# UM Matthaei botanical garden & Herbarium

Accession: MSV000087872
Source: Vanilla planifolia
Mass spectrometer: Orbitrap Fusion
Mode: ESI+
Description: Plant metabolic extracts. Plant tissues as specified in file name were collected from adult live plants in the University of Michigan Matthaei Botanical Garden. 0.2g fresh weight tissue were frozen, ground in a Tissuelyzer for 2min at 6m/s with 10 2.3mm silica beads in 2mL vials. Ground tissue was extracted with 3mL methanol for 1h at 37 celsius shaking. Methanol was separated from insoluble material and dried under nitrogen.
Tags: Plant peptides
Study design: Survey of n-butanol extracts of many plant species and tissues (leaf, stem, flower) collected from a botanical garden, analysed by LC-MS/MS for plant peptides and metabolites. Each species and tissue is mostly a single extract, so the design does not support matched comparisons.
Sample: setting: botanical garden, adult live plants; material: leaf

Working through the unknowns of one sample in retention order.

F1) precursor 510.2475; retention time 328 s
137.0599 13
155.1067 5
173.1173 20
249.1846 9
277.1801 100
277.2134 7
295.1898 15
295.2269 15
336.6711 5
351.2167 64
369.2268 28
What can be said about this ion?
Candidate ion formulas, none certain: C29H36NO7+, score 0.48.

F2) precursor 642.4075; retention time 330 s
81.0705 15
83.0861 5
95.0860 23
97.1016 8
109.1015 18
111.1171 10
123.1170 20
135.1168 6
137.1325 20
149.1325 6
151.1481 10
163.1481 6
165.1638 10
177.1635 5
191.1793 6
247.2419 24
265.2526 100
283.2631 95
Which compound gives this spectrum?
By mass alone: 165.1638 C12H21+, 163.1481 C12H19+, 151.1481 C11H19+, 149.1325 C11H17+, 137.1325 C10H17+, 135.1168 C10H15+, 123.1170 C9H15+, 111.1171 C8H15+, 109.1015 C8H13+, 97.1016 C7H13+, 95.0860 C7H11+, 83.0861 C6H11+, 81.0705 C6H9+. Candidate ion formulas, none certain: C30H60NO13+, score 0.20.

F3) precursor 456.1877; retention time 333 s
78.0060 4
104.1337 5
105.0704 6 (C8H9+)
131.0857 100 (C10H11+)
155.0339 55 (C7H7O4+)
173.0440 15 (C7H9O5+)
241.0860 10 (C15H13O3+)
259.0966 56 (C15H15O4+)
336.6674 6
336.7057 5
456.1881 9 (precursor)
Annotation?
Likely formula C21H26O10 ([M+NH4]+, ion C21H30NO10+). A better scan would help confirm this. (p = 0.84)

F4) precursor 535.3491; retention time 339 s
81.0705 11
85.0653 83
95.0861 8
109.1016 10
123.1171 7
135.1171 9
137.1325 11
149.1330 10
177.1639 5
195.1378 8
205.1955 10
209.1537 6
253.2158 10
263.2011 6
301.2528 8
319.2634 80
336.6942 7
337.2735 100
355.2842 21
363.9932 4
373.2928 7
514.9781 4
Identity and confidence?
Precursor loses C6H12O6 to 355.2842. By mass alone: 149.1330 C11H17+, 137.1325 C10H17+, 135.1171 C10H15+, 123.1171 C9H15+, 109.1016 C8H13+, 95.0861 C7H11+, 85.0653 C5H9O+, 81.0705 C6H9+. Candidate ion formulas, none certain: C28H47N4O6+, score 0.15.

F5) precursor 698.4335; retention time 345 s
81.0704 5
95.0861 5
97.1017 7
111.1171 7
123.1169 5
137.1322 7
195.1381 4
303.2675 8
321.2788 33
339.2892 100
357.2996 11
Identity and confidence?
By mass alone: 137.1322 C10H17+, 123.1169 C9H15+, 111.1171 C8H15+, 97.1017 C7H13+. Candidate ion formulas, none certain: C33H64NO14+, score 0.40.

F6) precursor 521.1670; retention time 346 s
69.0342 12 (C4H5O+)
81.0340 14 (C5H5O+)
85.0289 63 (C4H5O2+)
97.0290 13 (C5H5O2+)
99.0444 12 (C5H7O2+)
105.0186 25 (C3H5O4+)
109.0288 32 (C6H5O2+)
127.0391 61 (C6H7O3+)
137.0596 9 (C8H9O2+)
145.0493 29 (C6H9O4+)
149.0597 12 (C9H9O2+)
159.0289 25 (C6H7O5+)
273.0846 11
273.1118 100 (C16H17O4+)
283.0968 11 (C17H15O4+)
285.1120 19 (C17H17O4+)
297.1124 47 (C18H17O4+)
315.1235 21 (C18H19O5+)
336.6804 14
339.1226 14 (C20H19O5+)
363.1219 13 (C22H19O5+)
381.1339 10 (C22H21O6+)
What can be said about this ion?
Best ion formula, uncertain: C25H29O12+. This ion alone may not settle the call. (p = 0.52)

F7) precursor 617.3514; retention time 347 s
58.9167 1
117.8765 2
163.1195 2
289.0535 2 (C9H14NaO9+)
369.2972 11 (C20H42NaO4+)
513.3420 2
531.3504 7 (C26H52NaO9+ (C3H2O3 lost))
531.9139 2
539.9512 2
555.3488 7 (C28H52NaO9+ (CH2O3 lost))
573.3620 33 (C28H54NaO10+ (CO2 lost))
599.3383 11 (C29H52NaO11+ (H2O lost))
617.3508 100 (precursor)
What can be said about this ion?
Likely formula C29H54O12 ([M+Na]+, ion C29H54NaO12+). (p = 0.75)

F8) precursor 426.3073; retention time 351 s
59.0499 33 (C3H7O+)
103.0758 12 (C5H11O2+)
117.0915 5 (C6H13O2+)
131.0703 100 (C6H11O3+)
189.1121 4 (C9H17O4+)
336.6646 6
336.6999 7
381.2510 4
What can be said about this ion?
Best ion formula, uncertain: C20H44NO8+. (p = 0.67)

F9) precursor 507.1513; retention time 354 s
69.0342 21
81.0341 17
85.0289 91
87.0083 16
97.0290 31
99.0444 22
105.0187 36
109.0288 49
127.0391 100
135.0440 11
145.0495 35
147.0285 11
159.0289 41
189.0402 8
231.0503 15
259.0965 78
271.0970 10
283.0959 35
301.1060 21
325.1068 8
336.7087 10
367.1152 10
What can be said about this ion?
By mass alone: 127.0391 C6H7O3+, 109.0288 C6H5O2+, 105.0187 C3H5O4+, 99.0444 C5H7O2+, 97.0290 C5H5O2+, 87.0083 C3H3O3+, 85.0289 C4H5O2+, 81.0341 C5H5O+, 69.0342 C4H5O+. Candidate ion formulas, none certain: C24H27O12+, score 0.46.

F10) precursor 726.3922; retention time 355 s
81.0703 4 (C6H9+)
87.9765 4
109.0654 5 (C7H9O+)
123.1163 6 (C9H15+)
156.0315 5
275.1992 35
336.7129 10
349.2372 67 (C21H33O4+)
367.2477 100 (C21H35O5+)
Identity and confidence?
Best ion formula, uncertain: C33H60NO16+. (p = 0.68)

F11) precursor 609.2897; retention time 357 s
67.0068 3
109.9881 5
121.0735 4
131.0495 10 (C9H7O+)
132.0530 5
208.8970 5
211.0202 6
289.0570 5 (C11H13O9+)
336.7049 9
343.2235 50 (C20H32NaO3+)
343.2595 5 (C21H36NaO2+)
345.2403 54 (C20H34NaO3+)
345.4255 4
361.2352 13 (C20H34NaO4+)
419.6529 4
523.2856 10 (C26H44NaO9+ (C3H2O3 lost))
556.1785 5
565.2984 54 (C28H46NaO10+ (CO2 lost))
609.2875 100 (precursor)
Best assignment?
Likely formula C29H46O12 ([M+Na]+, ion C29H46NaO12+). (p = 0.86)

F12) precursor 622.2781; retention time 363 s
82.8715 4
88.0573 4
136.0615 22 (C4H10NO4+)
278.0762 15
310.2004 4
336.7731 12
336.8087 5
348.0696 21 (C14H15NNaO8+)
349.1806 23
383.0453 5 (C16H15O9S+)
418.2060 6
475.2303 5 (C24H36NaO8+)
493.2341 74 (C23H38N2NaO6S+)
577.2599 9
604.2667 7 (C28H43N3NaO8S+ (H2O lost))
622.2759 100 (precursor)
What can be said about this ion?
Likely formula C28H45N3O9S ([M+Na]+, ion C28H45N3NaO9S+). Class: Carboxylic acids and derivatives. A better scan would help confirm this. (p = 0.78)

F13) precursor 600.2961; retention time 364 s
209.1537 4 (C13H21O2+)
270.1032 11 (C18H12N3+)
275.2004 10 (C18H27O2+)
282.1519 9 (C15H24NO2S+)
350.2145 11 (C20H32NO2S+)
368.2253 12 (C20H34NO3S+)
384.1712 28 (C18H28N2O5S+•)
385.1783 5 (C18H29N2O5S+)
453.2417 100 (C23H37N2O5S+)
525.2620 6 (C26H41N2O7S+ (C2H5NO2 lost))
600.2957 5 (precursor)
Identity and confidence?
Best ion formula, uncertain: C28H46N3O9S+. This ion alone may not settle the call. (p = 0.80)

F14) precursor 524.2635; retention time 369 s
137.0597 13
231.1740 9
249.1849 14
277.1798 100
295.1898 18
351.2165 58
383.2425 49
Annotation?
Candidate ion formulas, none certain: C30H38NO7+, score 0.75. If right, neutral C30H37NO7, [M+H]+. Assuming C30H38NO7+: main product ions: 351.2165 C20H31O5+, 295.1898 C17H27O4+, 277.1798 C17H25O3+, 249.1849 C16H25O2+, 231.1740 C16H23O+, 137.0597 C8H9O2+.

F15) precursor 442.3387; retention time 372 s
57.0343 8 (C3H5O+)
59.0499 100 (C3H7O+)
115.0755 4 (C6H11O2+)
117.0912 67 (C6H13O2+)
175.1329 24 (C9H19O3+)
233.1747 7 (C12H25O4+)
425.3110 6 (C21H45O8+ (NH3 lost))
Identity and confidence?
Likely PPG (7), CC(O)COC(C)COC(C)COC(C)COC(C)COC(C)COC(C)CO (C21H44O8, [M+NH4]+). (p = 0.86).
Possible structures for C21H44O8 [M+NH4]+ (probability): PPG (7), CC(O)COC(C)COC(C)COC(C)COC(C)COC(C)COC(C)CO (86%) | CC(O)COCC(C)OCC(C)OCC(C)OCC(C)OCC(C)OCC(C)O (3%) | none of these (11%)

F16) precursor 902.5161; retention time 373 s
70.0659 7
131.0493 11 (C9H7O+)
209.1275 10
216.1379 10 (C14H18NO+)
244.1324 6 (C15H18NO2+)
296.9926 5 (C4H9O15+)
321.1526 5 (C24H19N+•)
502.9208 6
642.3581 14
659.3865 15 (C30H59O15+)
902.5143 100 (precursor)
Annotation?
Best ion formula, uncertain: C45H76NO17+. A better scan would help confirm this. (p = 0.56)

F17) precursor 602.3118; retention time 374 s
170.0998 5 (C9H16NS+)
209.1536 5 (C13H21O2+)
272.1188 16 (C18H14N3+)
277.2162 10 (C18H29O2+)
352.2305 11 (C20H34NO2S+)
370.2412 5 (C20H36NO3S+)
455.2573 100 (C23H39N2O5S+)
527.2765 4 (C26H43N2O7S+ (C2H5NO2 lost))
Which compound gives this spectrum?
Best ion formula, uncertain: C28H48N3O9S+. This ion alone may not settle the call. (p = 0.75)

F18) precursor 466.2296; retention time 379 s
69.0341 100 (C4H5O+)
87.0445 25 (C4H7O2+)
105.0547 8 (C4H9O3+)
155.0703 75 (C8H11O3+)
173.0811 30 (C8H13O4+)
191.0911 12 (C8H15O5+)
259.1180 23 (C12H19O6+)
277.1280 13 (C12H21O7+)
336.7090 7
336.7452 14
363.1755 5
Which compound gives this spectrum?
Tentatively CC(O)CC(=O)OC(C)CC(=O)OC(C)CC(=O)OC(C)CC(=O)OC(C)CC(=O)O (C20H32O11, [M+NH4]+). Class: Carboxylic acids and derivatives. (p = 0.67).
Possible structures for C20H32O11 [M+NH4]+ (probability): CC(O)CC(=O)OC(C)CC(=O)OC(C)CC(=O)OC(C)CC(=O)OC(C)CC(=O)O (67%) | none of these (33%)

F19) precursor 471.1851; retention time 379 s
51.9348 3
99.0630 5
115.8453 4
118.0502 4
195.0635 11 (C8H12NaO4+)
213.0741 9 (C8H14NaO5+)
281.0999 48 (C12H18NaO6+)
299.1086 25
301.3659 5
336.7091 7
336.7443 8
367.1377 16
385.1484 12
471.1839 100 (precursor)
Annotation?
Likely CC(O)CC(=O)OC(C)CC(=O)OC(C)CC(=O)OC(C)CC(=O)OC(C)CC(=O)O (C20H32O11, [M+Na]+). (p = 0.76).
Possible structures for C20H32O11 [M+Na]+ (probability): CC(O)CC(=O)OC(C)CC(=O)OC(C)CC(=O)OC(C)CC(=O)OC(C)CC(=O)O (76%) | none of these (24%)

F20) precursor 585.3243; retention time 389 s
50.0499 5
92.8647 7
165.0886 37 (C8H14NaO2+)
166.1968 8
177.0884 19 (C9H14NaO2+)
195.0990 100 (C9H16NaO3+)
207.0986 57 (C10H16NaO3+)
231.0302 8 (C12H7O5+)
260.0754 8
283.1506 44 (C13H24NaO5+)
336.7141 11
336.7499 18
336.8097 8
462.0352 8
498.3759 7
505.9538 7
541.2955 23
Annotation?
Likely formula C28H50O11 ([M+Na]+, ion C28H50NaO11+). This ion alone may not settle the call. (p = 0.86)

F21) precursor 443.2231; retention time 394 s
55.9890 2
59.0500 2 (C3H7O+)
117.0915 3 (C6H13O2+)
142.9943 2
196.8220 2
207.0991 5
214.2081 2
229.0869 2
241.0240 2
294.1177 2 (C10H17N5NaO4+)
336.7010 2
336.7548 6
351.1757 3 (C13H24N6NaO4+ (C3H8O3 lost))
381.1848 19 (C14H26N6NaO5+ (C2H6O2 lost))
383.1487 11
383.2019 9 (C14H28N6NaO5+ (C2H4O2 lost))
409.0025 2
413.2112 11 (C15H30N6NaO6+ (CH2O lost))
443.2223 100 (precursor)
What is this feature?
Best ion formula, uncertain: C16H32N6NaO7+. (p = 0.66)

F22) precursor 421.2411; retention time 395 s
177.0884 47 (C7H9N6+)
207.0989 100 (C8H11N6O+)
253.1404 8 (C9H21N2O6+)
283.1517 49 (C10H23N2O7+)
301.1609 5 (C11H21N6O4+)
329.1941 12 (C13H25N6O4+ (C3H8O3 lost))
336.7246 6
336.7618 6
Identity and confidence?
Likely COCOCN(COC)c1nc(N(COC)COC)nc(N(COC)COC)n1 (C16H32N6O7, [M+H]+). (p = 0.74).
Possible structures for C16H32N6O7 [M+H]+ (probability): COCOCN(COC)c1nc(N(COC)COC)nc(N(COC)COC)n1 (74%) | none of these (26%)
